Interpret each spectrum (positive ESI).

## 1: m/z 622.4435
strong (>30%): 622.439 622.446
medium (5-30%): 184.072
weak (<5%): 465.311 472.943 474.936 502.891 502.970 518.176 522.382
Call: Likely the lipid PC 24:0 (C32H64NO8P, [M+H]+). Retention time: 319 s.

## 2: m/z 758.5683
strong (>30%): 758.562 [C42H81NO8P+ (precursor)]
medium (5-30%): 184.073 [C5H15NO4P+]
weak (<5%): 756.206
Call: Likely formula C42H80NO8P ([M+H]+, ion C42H81NO8P+). Class: Glycerophospholipids. Retention time: 562 s.

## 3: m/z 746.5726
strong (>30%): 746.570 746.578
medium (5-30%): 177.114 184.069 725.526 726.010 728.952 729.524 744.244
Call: Likely formula C41H80NO8P ([M+H]+, ion C41H81NO8P+). Retention time: 568 s.

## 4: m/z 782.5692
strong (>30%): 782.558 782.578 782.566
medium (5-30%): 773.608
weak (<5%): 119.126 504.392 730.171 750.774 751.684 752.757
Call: Ion formula probably C44H81NO8P+. Retention time: 605 s.

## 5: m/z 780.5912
strong (>30%): 780.585 [C45H83NO7P+ (precursor)] 780.601
medium (5-30%): 639.570 [C43H75O3+ loss of C2H8NO4P] 389.301
Call: Ion formula probably C45H83NO7P+. Class: Glycerophospholipids. Retention time: 816 s.

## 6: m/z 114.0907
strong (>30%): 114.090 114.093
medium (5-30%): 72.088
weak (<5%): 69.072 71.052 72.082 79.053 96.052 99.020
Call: Ion formula probably C6H12NO+. Retention time: 992 s.

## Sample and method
Sample origin: Homo sapiens
Preparation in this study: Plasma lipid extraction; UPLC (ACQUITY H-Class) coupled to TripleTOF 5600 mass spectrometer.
Study design: Plasma lipidomics of women with cervical intraepithelial neoplasia grades 1 and 2/3, cervical cancer, and healthy controls. The study asks how plasma lipids change along progression from normal to precancer to cancer.
Material: plasma
Data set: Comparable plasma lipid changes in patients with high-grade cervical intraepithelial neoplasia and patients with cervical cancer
